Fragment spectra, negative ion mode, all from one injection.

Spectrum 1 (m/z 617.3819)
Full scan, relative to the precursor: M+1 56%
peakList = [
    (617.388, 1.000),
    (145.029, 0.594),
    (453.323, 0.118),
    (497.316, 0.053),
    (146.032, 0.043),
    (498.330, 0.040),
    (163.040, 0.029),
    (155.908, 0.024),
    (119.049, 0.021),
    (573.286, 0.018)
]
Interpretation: Tentatively 3-O-E-p-coumaroyl alphitolic acid, C=C(C)C1CCC2(C(=O)O)CCC3(C)C(CCC4C5(C)CC(O)C(OC(=O)C=Cc6ccc(O)cc6)C(C)(C)C5CCC43C)C12 or a related isomer (C39H54O6, [M-H]-). Likely class: Prenol lipids. (p = 0.67). Retention 127 s. CE 20.
Fragment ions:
145.029 = C9H5O2-
163.040 = C9H7O3-
453.323 = C26H45O6-
497.316 = C38H41-
617.388 = C39H53O6- precursor
Possible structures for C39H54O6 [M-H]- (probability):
3-O-cis-Coumaroylmaslinic acid, CC1(C)CCC2(C(=O)O)CCC3(C)C(=CCC4C5(C)CC(O)C(OC(=O)C=Cc6ccc(O)cc6)C(C)(C)C5CCC43C)C2C1, p=0.18
CC1CCC2(C(=O)O)CCC3(C)C(=CCC4C5(C)CC(O)C(OC(=O)C=Cc6ccc(O)cc6)C(C)(C)C5CCC43C)C2C1C, p=0.17
3-O-E-p-coumaroyl alphitolic acid, C=C(C)C1CCC2(C(=O)O)CCC3(C)C(CCC4C5(C)CC(O)C(OC(=O)C=Cc6ccc(O)cc6)C(C)(C)C5CCC43C)C12, p=0.09
CC1CC(C(=O)O)C2CCC3(C)C(=CCC4C5(C)CC(O)C(OC(=O)C=Cc6ccc(O)cc6)C(C)(C)C5CCC43C)C2C1C, p=0.08
something else, p=0.48

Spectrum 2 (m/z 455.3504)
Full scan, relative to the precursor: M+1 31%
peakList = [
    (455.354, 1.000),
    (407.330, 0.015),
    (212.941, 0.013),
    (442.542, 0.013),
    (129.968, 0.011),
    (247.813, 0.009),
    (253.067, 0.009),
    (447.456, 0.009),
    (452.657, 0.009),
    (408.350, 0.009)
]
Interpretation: Ion formula probably C30H47O3-. This scan alone may not settle the call. Retention 141 s. CE 20.

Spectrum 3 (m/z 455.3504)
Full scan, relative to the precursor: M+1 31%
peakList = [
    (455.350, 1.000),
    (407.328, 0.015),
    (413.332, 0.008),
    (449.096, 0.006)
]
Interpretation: Ion formula probably C30H47O3-. This scan alone may not settle the call. (p = 0.86). Retention 141 s. CE 20.
Fragment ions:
407.328 = C29H43O- loss of CH4O2
455.350 = C30H47O3- precursor

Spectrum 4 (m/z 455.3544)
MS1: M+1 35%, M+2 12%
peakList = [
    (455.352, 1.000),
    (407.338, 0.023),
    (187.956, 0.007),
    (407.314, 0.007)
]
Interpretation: Ion formula probably C30H47O3-. This scan alone may not settle the call. Retention 141 s. CE 20.

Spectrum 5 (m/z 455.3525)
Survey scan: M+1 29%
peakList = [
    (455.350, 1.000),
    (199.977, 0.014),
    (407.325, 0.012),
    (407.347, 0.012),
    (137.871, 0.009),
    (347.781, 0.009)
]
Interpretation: Ion formula probably C30H47O3-. This scan alone may not settle the call. Retention 142 s. CE 20.

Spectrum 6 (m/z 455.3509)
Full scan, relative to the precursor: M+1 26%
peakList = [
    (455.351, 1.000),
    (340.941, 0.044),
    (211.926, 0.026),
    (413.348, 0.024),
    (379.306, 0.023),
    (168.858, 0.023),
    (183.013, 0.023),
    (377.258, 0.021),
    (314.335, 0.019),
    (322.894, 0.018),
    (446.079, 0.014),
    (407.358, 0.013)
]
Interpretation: Ion formula probably C30H47O3-. This scan alone may not settle the call. Retention 142 s. CE 20.

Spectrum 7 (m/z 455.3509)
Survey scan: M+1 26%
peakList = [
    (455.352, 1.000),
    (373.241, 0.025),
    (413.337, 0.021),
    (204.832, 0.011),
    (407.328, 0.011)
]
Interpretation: Ion formula probably C30H47O3-. This scan alone may not settle the call. Retention 142 s. CE 20.

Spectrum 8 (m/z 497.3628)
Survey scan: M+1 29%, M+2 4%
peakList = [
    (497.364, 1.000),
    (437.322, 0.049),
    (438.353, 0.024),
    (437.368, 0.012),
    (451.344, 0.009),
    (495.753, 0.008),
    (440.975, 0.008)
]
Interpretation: Ion formula probably C32H49O4-. This scan alone may not settle the call. Retention 176 s. CE 20.

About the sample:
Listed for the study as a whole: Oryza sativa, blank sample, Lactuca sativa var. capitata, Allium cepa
Instrument: Waters Xevo G2 Q-Tof
This injection: organism: Actinidia deliciosa; tissue: pericarp
Title: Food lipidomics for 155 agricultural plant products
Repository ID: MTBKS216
